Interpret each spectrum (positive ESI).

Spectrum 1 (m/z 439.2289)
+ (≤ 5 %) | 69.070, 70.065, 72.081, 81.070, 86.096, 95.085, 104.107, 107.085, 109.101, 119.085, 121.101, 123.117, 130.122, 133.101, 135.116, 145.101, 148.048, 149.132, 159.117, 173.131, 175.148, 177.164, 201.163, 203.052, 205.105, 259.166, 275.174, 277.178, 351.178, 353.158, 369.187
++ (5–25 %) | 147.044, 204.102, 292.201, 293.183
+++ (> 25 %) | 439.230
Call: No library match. No formula scored well. Fragments with one fitting formula: 149.132 C11H17+, 145.101 C11H13+, 133.101 C10H13+, 123.117 C9H15+, 121.101 C9H13+, 119.085 C9H11+, 109.101 C8H13+, 107.085 C8H11+, 95.085 C7H11+, 86.096 C5H12N+, 81.070 C6H9+, 72.081 C4H10N+, 70.065 C4H8N+, 69.070 C5H9+. Retention time: 216 s.

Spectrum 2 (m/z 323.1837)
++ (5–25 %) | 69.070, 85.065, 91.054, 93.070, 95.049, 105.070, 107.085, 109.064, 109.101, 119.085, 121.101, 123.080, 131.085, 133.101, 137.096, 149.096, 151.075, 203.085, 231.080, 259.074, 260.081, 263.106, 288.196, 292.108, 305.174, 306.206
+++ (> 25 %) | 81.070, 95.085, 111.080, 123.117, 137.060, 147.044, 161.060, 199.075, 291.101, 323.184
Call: Best ion formula, uncertain: C18H27O5+. This scan alone may not settle the call. Retention time: 216 s.
Peak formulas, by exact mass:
323.184 precursor
305.174 C18H25O4+ (loss of H2O)
161.060 C10H9O2+ (loss of C8H18O3)
151.075 C9H11O2+ (loss of C9H16O3)
149.096 C10H13O+ (loss of C8H14O4)
147.044 C9H7O2+ (loss of C9H20O3)
137.096 C9H13O+ (loss of C9H14O4)
137.060 C8H9O2+ (loss of C10H18O3)
133.101 C10H13+ (loss of C8H14O5)
131.085 C10H11+ (loss of C8H16O5)
123.117 C9H15+
123.080 C8H11O+
121.101 C9H13+
119.085 C9H11+
111.080 C7H11O+
109.101 C8H13+
109.064 C7H9O+
107.085 C8H11+
105.070 C8H9+
95.085 C7H11+
95.049 C6H7O+
93.070 C7H9+
91.054 C7H7+
85.065 C5H9O+
81.070 C6H9+
69.070 C5H9+

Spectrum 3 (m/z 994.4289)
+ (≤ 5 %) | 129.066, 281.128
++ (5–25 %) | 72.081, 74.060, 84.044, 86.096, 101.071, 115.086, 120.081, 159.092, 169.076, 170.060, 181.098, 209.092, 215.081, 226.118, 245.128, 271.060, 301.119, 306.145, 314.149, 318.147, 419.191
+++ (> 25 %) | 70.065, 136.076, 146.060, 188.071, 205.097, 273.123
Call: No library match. No formula scored well. Fragments with one fitting formula: 159.092 C10H11N2+, 136.076 C8H10NO+, 120.081 C8H10N+, 115.086 C5H11N2O+, 101.071 C4H9N2O+, 86.096 C5H12N+, 84.044 C4H6NO+, 74.060 C3H8NO+, 72.081 C4H10N+, 70.065 C4H8N+. Often a marker: 159.092 (tryptophan immonium), 136.076 (tyrosine immonium), 84.044 (glutamate or glutamine fragment); isomers are possible. Retention time: 222 s.

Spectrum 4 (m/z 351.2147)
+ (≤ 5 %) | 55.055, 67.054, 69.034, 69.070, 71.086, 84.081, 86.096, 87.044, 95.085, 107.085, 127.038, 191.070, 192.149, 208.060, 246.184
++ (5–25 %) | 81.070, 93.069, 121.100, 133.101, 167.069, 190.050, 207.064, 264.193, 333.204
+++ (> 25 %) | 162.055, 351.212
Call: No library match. No formula scored well. Losses from the precursor: H2O to 333.204. Fragments with one fitting formula: 133.101 C10H13+, 95.085 C7H11+, 93.069 C7H9+, 81.070 C6H9+. Retention time: 223 s.

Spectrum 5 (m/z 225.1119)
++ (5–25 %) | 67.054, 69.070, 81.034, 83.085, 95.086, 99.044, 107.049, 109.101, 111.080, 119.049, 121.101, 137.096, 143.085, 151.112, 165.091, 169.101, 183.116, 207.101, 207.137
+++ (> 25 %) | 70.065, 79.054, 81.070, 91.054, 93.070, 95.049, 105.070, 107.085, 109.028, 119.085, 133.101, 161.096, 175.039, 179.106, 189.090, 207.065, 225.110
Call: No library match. No formula scored well. Losses from the precursor: 2 H2O to 189.090, CH2O2 to 179.106, CH2O2 + H2O to 161.096, C5H8O4 to 93.070. Fragments with one fitting formula: 151.112 C10H15O+, 133.101 C10H13+, 121.101 C9H13+, 119.085 C9H11+, 111.080 C7H11O+, 109.101 C8H13+, 109.028 C6H5O2+, 107.085 C8H11+, 107.049 C7H7O+, 105.070 C8H9+, 99.044 C5H7O2+, 95.086 C7H11+, 95.049 C6H7O+, 93.070 C7H9+, 91.054 C7H7+, 83.085 C6H11+, 81.070 C6H9+, 81.034 C5H5O+, 79.054 C6H7+, 70.065 C4H8N+, 69.070 C5H9+, 67.054 C5H7+. Often a marker: 91.054 (benzyl or tropylium), 70.065 (proline immonium); isomers are possible. Retention time: 223 s.

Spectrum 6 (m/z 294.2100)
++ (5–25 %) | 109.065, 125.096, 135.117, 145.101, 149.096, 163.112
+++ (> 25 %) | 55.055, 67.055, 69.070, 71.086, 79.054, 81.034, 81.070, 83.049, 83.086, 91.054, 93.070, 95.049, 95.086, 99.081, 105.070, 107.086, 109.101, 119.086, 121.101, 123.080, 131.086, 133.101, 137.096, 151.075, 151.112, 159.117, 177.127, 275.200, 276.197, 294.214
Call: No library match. Formula candidates: C14H32NO3S+, score 0.12. Fragments with one fitting formula: 93.070 C7H9+, 91.054 C7H7+, 83.086 C6H11+, 83.049 C5H7O+, 81.070 C6H9+, 81.034 C5H5O+, 79.054 C6H7+, 71.086 C5H11+, 69.070 C5H9+, 67.055 C5H7+, 55.055 C4H7+. Often a marker: 91.054 (benzyl or tropylium); isomers are possible. Retention time: 216 s.

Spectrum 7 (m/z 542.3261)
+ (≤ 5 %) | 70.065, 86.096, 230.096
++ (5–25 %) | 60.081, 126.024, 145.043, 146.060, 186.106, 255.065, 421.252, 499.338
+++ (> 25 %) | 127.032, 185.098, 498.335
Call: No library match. No formula scored well. Losses from the precursor: CO2 to 498.335. Fragments with one fitting formula: 60.081 C3H10N+. Retention time: 219 s.

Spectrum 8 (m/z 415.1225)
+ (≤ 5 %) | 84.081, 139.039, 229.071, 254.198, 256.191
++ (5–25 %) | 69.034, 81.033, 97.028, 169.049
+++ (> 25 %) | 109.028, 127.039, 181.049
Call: Ion C18H23O11+, likely [M+H]+ of C18H22O11; structure open. Retention time: 218 s.
Peak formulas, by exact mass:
229.071 C10H13O6+ (loss of C8H10O5)
181.049 C9H9O4+
169.049 C8H9O4+
127.039 C6H7O3+
109.028 C6H5O2+
97.028 C5H5O2+
81.033 C5H5O+
69.034 C4H5O+

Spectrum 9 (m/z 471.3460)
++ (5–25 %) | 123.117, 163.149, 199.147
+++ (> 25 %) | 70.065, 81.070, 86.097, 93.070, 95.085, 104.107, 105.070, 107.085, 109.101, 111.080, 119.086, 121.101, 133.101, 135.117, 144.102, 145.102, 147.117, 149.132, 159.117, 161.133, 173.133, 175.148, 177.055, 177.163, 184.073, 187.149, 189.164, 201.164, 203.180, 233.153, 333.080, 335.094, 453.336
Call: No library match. No formula scored well. Losses from the precursor: H2O to 453.336. Fragments with one fitting formula: 161.133 C12H17+, 159.117 C12H15+, 149.132 C11H17+, 147.117 C11H15+, 145.102 C11H13+, 144.102 C7H14NO2+, 135.117 C10H15+, 133.101 C10H13+, 123.117 C9H15+, 121.101 C9H13+, 119.086 C9H11+, 111.080 C7H11O+, 109.101 C8H13+, 107.085 C8H11+, 105.070 C8H9+, 104.107 C5H14NO+, 95.085 C7H11+, 93.070 C7H9+, 86.097 C5H12N+, 81.070 C6H9+, 70.065 C4H8N+. Often a marker: 104.107 (choline), 70.065 (proline immonium); isomers are possible. Retention time: 222 s.

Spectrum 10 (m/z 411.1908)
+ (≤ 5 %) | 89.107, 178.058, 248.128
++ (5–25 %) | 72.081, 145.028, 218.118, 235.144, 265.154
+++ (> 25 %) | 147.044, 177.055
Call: [M+H]+ of C23H26N2O5, probably COc1cc(C=CC(=O)NCCCCNC(=O)C=Cc2ccc(O)cc2)ccc1O. Likely class: Cinnamic acids and derivatives. Retention time: 218 s.
Structure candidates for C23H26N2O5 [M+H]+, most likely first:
COc1cc(C=CC(=O)NCCCCNC(=O)C=Cc2ccc(O)cc2)ccc1O 0.73
Coumaroyl feruloylputrescine, COc1cc(C=CC(=O)N(CCCCN)C(=O)C=Cc2ccc(O)cc2)ccc1O 0.04
something else 0.23
Peak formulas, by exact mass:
265.154 C14H21N2O3+ (loss of C9H6O2)
248.128 C14H18NO3+ (loss of C9H9NO2)
235.144 C13H19N2O2+ (loss of C10H8O3)
218.118 C13H16NO2+ (loss of C10H11NO3)
177.055 C10H9O3+ feruloyl acylium
147.044 C9H7O2+ coumaroyl acylium
145.028 C9H5O2+
89.107 C4H13N2+
72.081 C4H10N+

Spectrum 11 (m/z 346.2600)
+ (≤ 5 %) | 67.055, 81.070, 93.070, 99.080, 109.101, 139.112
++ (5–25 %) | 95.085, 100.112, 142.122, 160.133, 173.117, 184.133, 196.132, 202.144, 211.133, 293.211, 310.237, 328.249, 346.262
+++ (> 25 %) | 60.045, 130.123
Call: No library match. No formula scored well. Losses from the precursor: H2O to 328.249. Fragments with one fitting formula: 173.117 C9H17O3+, 160.133 C8H18NO2+, 142.122 C8H16NO+, 130.123 C7H16NO+, 100.112 C6H14N+, 95.085 C7H11+, 60.045 C2H6NO+. Retention time: 222 s.

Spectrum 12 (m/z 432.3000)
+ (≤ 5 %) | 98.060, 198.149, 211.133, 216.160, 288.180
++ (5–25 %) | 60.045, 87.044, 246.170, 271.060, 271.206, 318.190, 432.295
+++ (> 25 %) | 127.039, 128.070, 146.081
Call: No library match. No formula scored well. Fragments with one fitting formula: 146.081 C6H12NO3+, 128.070 C6H10NO2+, 127.039 C6H7O3+, 87.044 C4H7O2+, 60.045 C2H6NO+. Retention time: 227 s.

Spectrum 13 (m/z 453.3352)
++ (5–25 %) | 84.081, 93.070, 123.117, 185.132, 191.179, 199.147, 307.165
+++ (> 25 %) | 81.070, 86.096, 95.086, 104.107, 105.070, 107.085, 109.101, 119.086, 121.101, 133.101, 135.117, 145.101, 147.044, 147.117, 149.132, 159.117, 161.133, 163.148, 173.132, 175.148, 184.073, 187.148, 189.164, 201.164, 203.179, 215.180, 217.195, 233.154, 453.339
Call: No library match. No formula scored well. Fragments with one fitting formula: 173.132 C13H17+, 163.148 C12H19+, 161.133 C12H17+, 159.117 C12H15+, 149.132 C11H17+, 147.117 C11H15+, 145.101 C11H13+, 135.117 C10H15+, 133.101 C10H13+, 123.117 C9H15+, 121.101 C9H13+, 119.086 C9H11+, 109.101 C8H13+, 107.085 C8H11+, 105.070 C8H9+, 104.107 C5H14NO+, 95.086 C7H11+, 93.070 C7H9+, 86.096 C5H12N+, 84.081 C5H10N+, 81.070 C6H9+. Often a marker: 104.107 (choline), 84.081 (lysine or pipecolate immonium); isomers are possible. Retention time: 222 s.

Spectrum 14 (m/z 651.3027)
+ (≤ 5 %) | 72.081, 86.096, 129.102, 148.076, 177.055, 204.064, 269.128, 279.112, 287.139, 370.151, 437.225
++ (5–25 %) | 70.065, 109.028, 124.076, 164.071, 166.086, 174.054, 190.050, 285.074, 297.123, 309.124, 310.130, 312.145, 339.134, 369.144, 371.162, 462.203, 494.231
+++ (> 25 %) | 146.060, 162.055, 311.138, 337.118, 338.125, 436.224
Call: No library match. No formula scored well. Fragments with one fitting formula: 124.076 C7H10NO+, 109.028 C6H5O2+, 70.065 C4H8N+. Often a marker: 70.065 (proline immonium); isomers are possible. Retention time: 228 s.

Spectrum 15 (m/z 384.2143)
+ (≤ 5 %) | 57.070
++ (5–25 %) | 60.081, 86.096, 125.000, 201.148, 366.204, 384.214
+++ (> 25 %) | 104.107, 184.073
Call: Tentatively the lipid LPC 8:0 (C16H34NO7P, [M+H]+). Retention time: 221 s.
Peak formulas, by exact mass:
384.214 precursor
366.204 C16H33NO6P+ (loss of H2O)
201.148 C11H21O3+ (loss of C5H14NO4P)
184.073 C5H15NO4P+
125.000 C2H6O4P+
104.107 C5H14NO+
86.096 C5H12N+
60.081 C3H10N+

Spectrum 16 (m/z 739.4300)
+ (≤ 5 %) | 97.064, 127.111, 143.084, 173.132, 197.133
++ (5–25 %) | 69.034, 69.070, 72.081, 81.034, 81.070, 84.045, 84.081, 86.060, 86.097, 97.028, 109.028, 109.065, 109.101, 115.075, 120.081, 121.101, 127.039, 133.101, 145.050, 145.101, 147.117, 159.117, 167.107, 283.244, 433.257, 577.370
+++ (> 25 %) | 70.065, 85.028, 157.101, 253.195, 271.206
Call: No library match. Formula candidates: C45H59N2O7+, score 0.12. Fragments with one fitting formula: 167.107 C10H15O2+, 159.117 C12H15+, 157.101 C12H13+, 147.117 C11H15+, 145.101 C11H13+, 145.050 C6H9O4+, 133.101 C10H13+, 127.039 C6H7O3+, 121.101 C9H13+, 120.081 C8H10N+, 115.075 C6H11O2+, 109.101 C8H13+, 109.065 C7H9O+, 109.028 C6H5O2+, 97.028 C5H5O2+, 86.097 C5H12N+, 86.060 C4H8NO+, 85.028 C4H5O2+, 84.081 C5H10N+, 84.045 C4H6NO+, 81.070 C6H9+, 81.034 C5H5O+, 72.081 C4H10N+, 70.065 C4H8N+, 69.070 C5H9+, 69.034 C4H5O+. Often a marker: 86.097 (leucine or isoleucine immonium), 70.065 (proline immonium); isomers are possible. Retention time: 228 s.

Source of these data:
Source given for the study: C57BL/6N
Instrument: Q Exactive
Study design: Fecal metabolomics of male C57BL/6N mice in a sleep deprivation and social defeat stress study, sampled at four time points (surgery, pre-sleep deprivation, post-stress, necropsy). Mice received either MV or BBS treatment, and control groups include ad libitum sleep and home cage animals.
Sample metadata: latitude and longitude as deposited: 42.06 N, 87.67 W; time: surgery; method: C18 reverse phase, positive mode, Q Exactive; extract: methanol-water (1:1); material: control food
Data set: ONR Primary - Stool
